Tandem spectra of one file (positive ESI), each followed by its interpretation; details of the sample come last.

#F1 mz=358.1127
60.0449(53) = C2H6NO+,70.0655(579) = C4H8N+,72.0811(253) = C4H10N+,74.0606(50) = C3H8NO+,84.0446(138) = C4H6NO+,84.0810(586) = C5H10N+,86.0966(999) = C5H12N+,87.0998(49),102.0547(50) = C4H8NO2+,110.0715(96),114.0662(239),116.0707(798) = C5H10NO2+,126.0550(96) = C6H8NO2+,127.0392(125) = C6H7O3+,129.1024(533),130.0500(46) = C5H8NO3+,130.0863(148) = C6H12NO2+,134.0605(88) = C8H8NO+,136.0400(50) = C7H6NO2+,138.0552(191) = C7H8NO2+,140.0686(140),150.0552(140) = C8H8NO2+,151.0391(218) = C8H7O3+,167.0815(106),178.0497(134) = C9H8NO3+,179.0340(474) = C9H7O4+,182.0452(106) = C8H8NO4+,196.0598(163) = C9H10NO4+,215.1397(239),227.1030(110),233.0927(181),243.1342(183),245.1138(157),249.0752(44) = C13H13O5+,282.1235(117),300.1352(124)
Annotation: Best ion formula, uncertain: C15H20NO9+. The call may need more than this one scan. Estimated probability 0.67. RT 1.0 min.

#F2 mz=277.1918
70.0655(141) = C4H8N+,72.0812(87) = C4H10N+,84.0448(105) = C4H6NO+,84.0810(277) = C5H10N+,86.0967(156) = C5H12N+,107.0492(186) = C7H7O+,110.0713(53),116.0706(68) = C5H10NO2+,120.0812(152) = C8H10N+,129.1021(52) = C6H13N2O+,130.0862(73) = C6H12NO2+,132.0808(58) = C9H10N+,135.0439(108) = C8H7O2+,146.0605(113) = C9H8NO+,147.0444(49) = C9H7O2+,148.1121(102) = C10H14N+,149.0599(70) = C9H9O2+,160.0971(59),166.0866(83) = C9H12NO2+,188.0708(255),189.0739(54),194.0816(65),206.1178(999) = C12H16NO2+ (C4H9N lost),207.1213(96),231.1137(91),234.1240(61),242.1401(51),259.1077(41),277.1909(777) = C16H25N2O2+ precursor
Annotation: Best ion formula, uncertain: C16H25N2O2+. Estimated probability 0.66. RT 1.0 min.

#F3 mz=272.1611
69.0702(112) = C5H9+,70.0655(795) = C4H8N+,72.0812(418) = C4H10N+,81.0701(43) = C6H9+,84.0446(119) = C4H6NO+,84.0810(635) = C5H10N+,84.9599(51),86.0603(47) = C4H8NO+,86.0966(487) = C5H12N+,95.0856(104) = C7H11+,100.0757(155) = C5H10NO+,114.0549(41) = C5H8NO2+,114.0661(144) = C4H8N3O+,114.0915(51) = C6H12NO+,116.0707(999) = C5H10NO2+,121.0647(94) = C8H9O+,128.0707(221) = C6H10NO2+,129.1023(488) = C6H13N2O+,130.0865(120) = C6H12NO2+,130.1230(52) = C7H16NO+,157.0974(50) = C7H13N2O2+,208.0609(42),226.0718(720),227.0742(87),254.1024(49),255.1346(117) = C12H19N2O4+ (NH3 lost),272.1626(214) = C12H22N3O4+ precursor
Annotation: C12H22N3O4+; most likely C12H21N3O4 as [M+H]+. No structure assigned. This scan alone may not settle the call. Estimated probability 0.81. RT 1.0 min.
Ranked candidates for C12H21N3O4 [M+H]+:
- Val-Gly-Pro, CC(C)C(N)C(=O)NCC(=O)N1CCCC1C(=O)O: 7%
- Gly-Val-Pro, CC(C)C(NC(=O)CN)C(=O)N1CCCC1C(=O)O: 7%
- not listed: 86%

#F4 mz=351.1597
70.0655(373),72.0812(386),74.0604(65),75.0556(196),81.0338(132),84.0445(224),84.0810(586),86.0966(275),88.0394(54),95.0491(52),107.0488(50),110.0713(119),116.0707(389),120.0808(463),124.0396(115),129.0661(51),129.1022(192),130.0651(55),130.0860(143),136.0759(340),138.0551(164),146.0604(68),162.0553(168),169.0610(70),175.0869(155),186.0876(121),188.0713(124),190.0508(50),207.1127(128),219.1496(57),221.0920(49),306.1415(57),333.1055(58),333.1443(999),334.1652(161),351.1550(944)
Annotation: Small ions: 136.0759 C8H10NO+, 130.0651 C9H8N+, 124.0396 C6H6NO2+, 120.0808 C8H10N+, 116.0707 C5H10NO2+, 88.0394 C3H6NO2+, 86.0966 C5H12N+, 84.0810 C5H10N+, 84.0445 C4H6NO+, 81.0338 C5H5O+, 75.0556 C2H7N2O+, 74.0604 C3H8NO+, 72.0812 C4H10N+, 70.0655 C4H8N+. Often a marker: 136.0759 (tyrosine immonium), 120.0808 (phenylalanine immonium), 86.0966 (leucine or isoleucine immonium); isomers are possible. RT 1.0 min.

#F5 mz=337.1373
60.0561(382),70.0655(395) = C4H8N+,72.0811(627) = C4H10N+,84.0447(86) = C4H6NO+,84.0810(531) = C5H10N+,86.0966(170) = C5H12N+,110.0714(73),114.0662(73),116.0707(999) = C5H10NO2+,117.0739(87),120.0809(629) = C8H10N+,127.0503(258) = C5H7N2O2+,127.0864(152) = C6H11N2O+,129.1023(931) = C6H13N2O+,130.0865(170) = C6H12NO2+,132.0656(228) = C5H10NO3+,136.0619(128),136.0759(695) = C8H10NO+,138.0535(95) = C5H9NNaO2+,146.0602(141) = C9H8NO+,156.0804(75) = C11H10N+,157.0975(207) = C7H13N2O2+,165.0549(212) = C9H9O3+,166.0862(385) = C9H12NO2+,182.0813(459) = C9H12NO3+,188.0708(222) = C11H10NO2+,190.1226(87) = C12H16NO+,193.0976(329),208.1322(137) = C12H18NO2+,229.0976(207) = C13H13N2O2+,239.1372(79) = C10H20N2NaO3+ (C4H2O3 lost),278.1502(76),301.1177(82),302.1007(172),319.1282(103) = C14H20N2NaO5+ (H2O lost),337.1396(123) = C14H22N2NaO6+ precursor
Annotation: Best ion formula, uncertain: C14H22N2NaO6+. Another ion of the same compound would help confirm this. Estimated probability 0.85. RT 1.0 min.

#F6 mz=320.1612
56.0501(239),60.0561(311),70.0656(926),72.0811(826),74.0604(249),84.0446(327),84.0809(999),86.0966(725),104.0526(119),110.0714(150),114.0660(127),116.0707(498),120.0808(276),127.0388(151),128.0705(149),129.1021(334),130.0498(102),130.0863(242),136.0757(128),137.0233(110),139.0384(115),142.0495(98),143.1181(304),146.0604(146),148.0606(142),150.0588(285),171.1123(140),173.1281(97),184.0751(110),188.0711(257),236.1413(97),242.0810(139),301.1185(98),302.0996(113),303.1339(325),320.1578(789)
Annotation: Precursor loses NH3 to 303.1339. Formula candidates: C16H22N3O4+ (95% of fragment height). Under C16H22N3O4+: fragment formulas: 303.1339 C16H19N2O4+, 242.0810 C14H12NO3+, 188.0711 C11H10NO2+, 184.0751 C12H10NO+, 173.1281 C8H17N2O2+, 171.1123 C8H15N2O2+, 148.0606 C5H10NO4+, 146.0604 C9H8NO+, 143.1181 C7H15N2O+, 142.0495 C6H8NO3+, 139.0384 C7H7O3+, 137.0233 C7H5O3+, 136.0757 C8H10NO+, 130.0863 C6H12NO2+, 130.0498 C5H8NO3+, 129.1021 C6H13N2O+, 128.0705 C6H10NO2+, 127.0388 C6H7O3+, 120.0808 C8H10N+, 116.0707 C5H10NO2+, 114.0660 C4H8N3O+, 110.0714 C5H8N3+, 86.0966 C5H12N+, 84.0809 C5H10N+, 84.0446 C4H6NO+, 74.0604 C3H8NO+, 72.0811 C4H10N+, 70.0656 C4H8N+, 56.0501 C3H6N+. RT 1.0 min.

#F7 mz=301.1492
70.0655(82) = C4H8N+,72.0811(67) = C4H10N+,84.0810(81) = C5H10N+,86.0966(264) = C5H12N+,114.0663(999) = C4H8N3O+,115.0699(50),116.0707(128),128.0707(76) = C6H10NO2+,129.1023(50) = C6H13N2O+,142.0865(97) = C7H12NO2+,166.0613(45) = C7H8N3O2+,199.1808(55),254.1861(97),301.1511(75) = C12H21N4O5+ precursor
Annotation: C12H21N4O5+; most likely C12H20N4O5 as [M+H]+. No structure assigned. Estimated probability 0.84. RT 1.1 min.

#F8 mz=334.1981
56.0501(45) = C3H6N+,70.0656(383) = C4H8N+,72.0811(147) = C4H10N+,74.0604(439) = C3H8NO+,81.0338(70) = C5H5O+,84.0446(135) = C4H6NO+,84.0809(337) = C5H10N+,86.0600(75) = C4H8NO+,86.0966(619) = C5H12N+,102.0550(91) = C4H8NO2+,110.0717(65) = C5H8N3+,112.0757(161) = C6H10NO+,112.0873(41) = C5H10N3+,114.0665(84) = C4H8N3O+,116.0705(100) = C5H10NO2+,120.0807(81) = C8H10N+,123.0442(408) = C7H7O2+,127.0391(120) = C6H7O3+,129.1024(85) = C6H13N2O+,130.0865(999) = C6H12NO2+,132.1023(216) = C6H14NO2+,137.0600(46) = C8H9O2+,149.0596(77) = C9H9O2+,157.0974(303) = C7H13N2O2+,159.0774(44) = C6H11N2O3+,161.0598(95) = C10H9O2+,175.0745(88) = C11H11O2+,175.1077(771) = C7H15N2O3+,185.0921(126) = C8H13N2O3+,187.1442(82) = C9H19N2O2+,203.1030(640) = C8H15N2O4+,206.1183(41) = C12H16NO2+,221.0934(65) = C11H13N2O3+,233.1500(196) = C10H21N2O4+,272.1602(354) = C12H22N3O4+ (C2H6O2 lost),317.1126(42)
Annotation: [M+H]+ of C14H27N3O6; a weak lead is Thr-Thr-Leu, CC(C)CC(NC(=O)C(NC(=O)C(N)C(C)O)C(C)O)C(=O)O or something close to it. Likely class: Polypeptides. Estimated probability 0.51. RT 1.1 min.
Ranked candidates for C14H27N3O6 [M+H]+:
- Thr-Thr-Leu, CC(C)CC(NC(=O)C(NC(=O)C(N)C(C)O)C(C)O)C(=O)O: 15%
- Thr-Thr-Ile, CCC(C)C(NC(=O)C(NC(=O)C(N)C(C)O)C(C)O)C(=O)O: 11%
- not listed: 74%

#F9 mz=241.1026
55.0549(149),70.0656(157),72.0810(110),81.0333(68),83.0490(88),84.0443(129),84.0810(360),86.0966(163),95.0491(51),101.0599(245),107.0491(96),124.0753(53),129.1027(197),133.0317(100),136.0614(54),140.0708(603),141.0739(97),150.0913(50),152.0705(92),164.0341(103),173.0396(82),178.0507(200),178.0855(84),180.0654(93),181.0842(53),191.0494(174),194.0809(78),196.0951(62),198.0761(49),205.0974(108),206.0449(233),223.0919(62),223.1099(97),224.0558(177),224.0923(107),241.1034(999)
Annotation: Precursor loses H2O to 223.0919, C5H8 to 173.0396. Small ions: 129.1027 C6H13N2O+, 86.0966 C5H12N+, 84.0810 C5H10N+, 72.0810 C4H10N+, 70.0656 C4H8N+, 55.0549 C4H7+. Often a marker: 86.0966 (leucine or isoleucine immonium), 84.0810 (lysine or pipecolate immonium), 70.0656 (proline immonium); isomers are possible. Formula candidates: C7H17N2O7+ (46% of fragment height). RT 1.1 min.

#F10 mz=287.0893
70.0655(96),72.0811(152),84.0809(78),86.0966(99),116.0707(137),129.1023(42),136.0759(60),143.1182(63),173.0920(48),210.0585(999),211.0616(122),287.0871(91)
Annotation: Best ion formula, uncertain: C16H15O5+. This scan alone may not settle the call. Much of the strong signal is not assigned to this ion. RT 1.1 min.

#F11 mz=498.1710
60.0563(42),70.0654(387) = C4H8N+,72.0810(92) = C4H10N+,84.0444(69) = C4H6NO+,84.0810(366) = C5H10N+,85.0588(41),86.0964(96) = C5H12N+,97.0286(54) = C5H5O2+,110.0713(56) = C5H8N3+,116.0708(195) = C5H10NO2+,116.9123(53),120.0812(70) = C8H10N+,126.0551(57) = C6H8NO2+,136.0750(61) = C8H10NO+,213.1248(89) = C13H18NaO+,216.0332(85),230.7466(45),246.8588(44),298.0887(379),300.1070(55),304.1171(50),323.1216(307) = C13H20N2NaO6+,351.1158(111) = C14H20N2NaO7+,369.1265(481) = C14H22N2NaO8+,370.1304(59),498.1677(999) = C19H29N3NaO11+ precursor
Annotation: [M+Na]+ of C19H29N3O11; a weak lead is (anNAM)-Ae, CC(=O)NC1C2OCC(O2)C(O)C1OC(C)C(=O)NC(C)C(=O)NC(CCC(=O)O)C(=O)O or something close to it. Another ion of the same compound would help confirm this. Estimated probability 0.52. RT 1.1 min.

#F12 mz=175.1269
75.0266(999) = C3H7S+,106.9921(60),114.0914(62),125.0026(111),158.0033(42),175.1265(385) = C8H19N2S+ precursor
Annotation: C8H19N2S+; most likely C8H18N2S as [M+H]+. No structure assigned. Estimated probability 0.70. RT 1.1 min.
Ranked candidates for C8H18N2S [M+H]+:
- N-(2-methylsulfanylethyl)piperidin-4-amine, CSCCNC1CCNCC1: 39%
- not listed: 61%

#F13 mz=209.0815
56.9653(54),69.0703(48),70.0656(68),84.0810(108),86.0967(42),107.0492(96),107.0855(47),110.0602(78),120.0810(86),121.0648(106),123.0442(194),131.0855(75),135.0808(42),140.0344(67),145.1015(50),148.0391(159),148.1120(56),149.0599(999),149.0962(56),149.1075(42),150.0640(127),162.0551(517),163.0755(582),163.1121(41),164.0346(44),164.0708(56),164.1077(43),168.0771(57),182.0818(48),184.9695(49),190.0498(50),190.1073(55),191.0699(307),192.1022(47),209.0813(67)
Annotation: Precursor loses H2O to 191.0699, CH2O2 to 163.0755, C2H4O2 to 149.0599. Small ions: 140.0344 C6H6NO3+, 131.0855 C10H11+, 70.0656 C4H8N+. RT 1.1 min.

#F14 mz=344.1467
70.0291(280) = C3H4NO+,70.0654(300) = C4H8N+,72.0811(235) = C4H10N+,84.0446(59) = C4H6NO+,84.0810(312) = C5H10N+,86.0966(999) = C5H12N+,110.0713(122) = C5H8N3+,114.0915(63) = C6H12NO+,116.0707(157) = C5H10NO2+,129.1023(92) = C6H13N2O+,130.0863(119) = C6H12NO2+,132.1021(185) = C6H14NO2+,136.0759(71) = C8H10NO+,141.1029(58) = C7H13N2O+,155.0819(84) = C7H11N2O2+,156.0769(67) = C6H10N3O2+,157.0614(99) = C6H9N2O3+,162.0550(263) = C9H8NO2+,185.0559(223) = C7H9N2O4+,211.1073(104) = C10H15N2O3+,213.0509(138) = C8H9N2O5+,284.1398(97),298.1396(239) = C13H20N3O5+ (CH2O2 lost),315.1347(66)
Annotation: Best ion formula, uncertain: C14H22N3O7+. This scan alone may not settle the call. Estimated probability 0.78. RT 1.1 min.

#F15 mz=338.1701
60.0561(549),70.0654(325) = C4H8N+,72.0812(999) = C4H10N+,84.0447(138) = C4H6NO+,84.0810(785) = C5H10N+,86.0964(263) = C5H12N+,110.0713(126) = C5H8N3+,116.0706(195) = C5H10NO2+,120.0809(966) = C8H10N+,127.0393(131) = C6H7O3+,127.0503(525) = C5H7N2O2+,127.0866(249) = C6H11N2O+,128.0709(64) = C6H10NO2+,129.1023(909) = C6H13N2O+,130.0862(293) = C6H12NO2+,136.0757(578) = C8H10NO+,145.0606(68) = C5H9N2O3+,146.0611(157) = C9H8NO+,152.0710(237) = C8H10NO2+,157.0974(290) = C7H13N2O2+,164.0708(322) = C9H10NO2+,165.0552(185) = C9H9O3+,166.0863(763) = C9H12NO2+,173.0567(130) = C6H9N2O4+,182.0814(619) = C9H12NO3+,188.0711(191) = C11H10NO2+,190.1228(67) = C12H16NO+,193.0978(67) = C10H13N2O2+,208.1332(211) = C12H18NO2+,229.0974(174) = C13H13N2O2+,239.1035(212) = C11H15N2O4+ (C5H9NO lost),246.0378(134),302.1011(115),303.1332(143) = C16H19N2O4+ (H2O + NH3 lost),321.1452(72) = C16H21N2O5+ (NH3 lost),338.1698(174) = C16H24N3O5+ precursor
Annotation: [M+H]+ of C16H23N3O5; a weak lead is Val-Gly-Tyr, CC(C)C(N)C(=O)NCC(=O)NC(Cc1ccc(O)cc1)C(=O)O or something close to it. Estimated probability 0.52. RT 1.1 min.
Ranked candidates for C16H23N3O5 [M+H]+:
- Val-Gly-Tyr, CC(C)C(N)C(=O)NCC(=O)NC(Cc1ccc(O)cc1)C(=O)O: 34%
- Gly-Val-Tyr, CC(C)C(NC(=O)CN)C(=O)NC(Cc1ccc(O)cc1)C(=O)O: 8%
- not listed: 58%

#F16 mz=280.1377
70.0291(51) = C3H4NO+,70.0655(148) = C4H8N+,72.0811(412) = C4H10N+,84.0809(305) = C5H10N+,86.0966(232) = C5H12N+,88.0394(66) = C3H6NO2+,99.0440(50) = C5H7O2+,116.0705(71) = C5H10NO2+,117.0548(77) = C5H9O3+,118.0322(237),120.0477(50),120.0809(498) = C8H10N+,128.1070(100) = C7H14NO+,129.1023(73),130.0862(67) = C6H12NO2+,136.0760(90) = C8H10NO+,150.1278(66) = C10H16N+,160.0788(147),162.0219(100),162.0554(113) = C9H8NO2+,164.0708(41) = C9H10NO2+,164.0932(999),165.0956(52),166.0864(345) = C9H12NO2+,175.0870(47),182.0812(57) = C9H12NO3+ (C2H10O4 lost),221.0936(44),221.1292(61),235.1082(120),236.0566(52),262.0717(45),280.1393(65) = C11H22NO7+ precursor
Annotation: C11H22NO7+; most likely C11H21NO7 as [M+H]+. No structure assigned. This scan alone may not settle the call. Estimated probability 0.83. RT 1.1 min.

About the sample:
Organism or sample type: Mus musculus
Acquired on: Q Exactive
Study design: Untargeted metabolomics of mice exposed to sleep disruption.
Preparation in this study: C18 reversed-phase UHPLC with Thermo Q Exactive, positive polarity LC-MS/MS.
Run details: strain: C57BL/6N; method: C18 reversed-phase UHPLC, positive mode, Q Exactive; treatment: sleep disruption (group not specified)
Project: ONR MouseStudy
Repository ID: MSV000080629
